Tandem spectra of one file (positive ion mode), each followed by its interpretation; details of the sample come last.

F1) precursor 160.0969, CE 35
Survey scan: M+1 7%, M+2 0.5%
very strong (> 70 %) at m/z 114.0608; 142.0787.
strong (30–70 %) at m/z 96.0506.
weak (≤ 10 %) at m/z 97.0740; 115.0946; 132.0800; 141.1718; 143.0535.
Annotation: The ion is C7H14NO3+. This scan alone may not settle the call. Much of the strong signal is not assigned to this ion. Retention 7.2 min.

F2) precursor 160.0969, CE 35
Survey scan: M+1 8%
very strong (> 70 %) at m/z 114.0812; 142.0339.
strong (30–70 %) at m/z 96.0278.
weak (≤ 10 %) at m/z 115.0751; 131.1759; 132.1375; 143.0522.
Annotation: Best ion formula, uncertain: C7H14NO3+. This scan alone may not settle the call. Much of the strong signal is not assigned to this ion. Retention 7.2 min.

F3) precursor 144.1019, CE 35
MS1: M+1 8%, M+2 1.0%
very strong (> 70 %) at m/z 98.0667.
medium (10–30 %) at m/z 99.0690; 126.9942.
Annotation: Best ion formula, uncertain: C7H14NO2+. Much of the strong signal is not assigned to this ion. Retention 7.2 min.

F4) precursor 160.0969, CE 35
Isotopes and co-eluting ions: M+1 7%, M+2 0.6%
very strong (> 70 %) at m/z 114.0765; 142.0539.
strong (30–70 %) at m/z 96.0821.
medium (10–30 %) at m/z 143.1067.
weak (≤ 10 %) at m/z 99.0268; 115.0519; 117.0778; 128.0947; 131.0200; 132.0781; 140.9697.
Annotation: Best ion formula, uncertain: C7H14NO3+. This scan alone may not settle the call. Much of the strong signal is not assigned to this ion. Retention 7.3 min.

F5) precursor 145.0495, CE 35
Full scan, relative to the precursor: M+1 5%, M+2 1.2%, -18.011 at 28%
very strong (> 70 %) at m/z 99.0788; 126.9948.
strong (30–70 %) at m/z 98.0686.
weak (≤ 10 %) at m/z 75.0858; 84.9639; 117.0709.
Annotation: Best ion formula, uncertain: C6H9O4+. Much of the strong signal is not assigned to this ion. Retention 7.3 min.

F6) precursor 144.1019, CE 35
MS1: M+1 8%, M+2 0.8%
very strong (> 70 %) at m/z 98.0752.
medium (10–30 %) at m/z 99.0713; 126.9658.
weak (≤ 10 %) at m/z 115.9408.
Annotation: Best ion formula, uncertain: C7H14NO2+. Much of the strong signal is not assigned to this ion. Retention 7.3 min.

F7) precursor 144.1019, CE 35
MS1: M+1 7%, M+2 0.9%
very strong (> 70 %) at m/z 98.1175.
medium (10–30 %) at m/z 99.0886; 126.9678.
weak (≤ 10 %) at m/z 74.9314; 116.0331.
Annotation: Best ion formula, uncertain: C7H14NO2+. Much of the strong signal is not assigned to this ion. Retention 7.3 min.

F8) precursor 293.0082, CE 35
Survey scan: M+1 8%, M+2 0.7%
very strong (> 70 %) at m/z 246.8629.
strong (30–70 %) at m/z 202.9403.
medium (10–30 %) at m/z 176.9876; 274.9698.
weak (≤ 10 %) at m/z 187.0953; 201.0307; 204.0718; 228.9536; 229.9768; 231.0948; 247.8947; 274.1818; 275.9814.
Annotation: Likely inorganic or metal-containing ion. (p = 0.80). Retention 7.3 min.

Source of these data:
Listed for the study as a whole: Jatropha curcas, blank sample
Instrument: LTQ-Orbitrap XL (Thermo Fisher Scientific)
Sample metadata: isolate: KDRI2022_SE15_JC0001; dev stage: stage 1 (female flower-buds); organism: Jatropha curcas
Data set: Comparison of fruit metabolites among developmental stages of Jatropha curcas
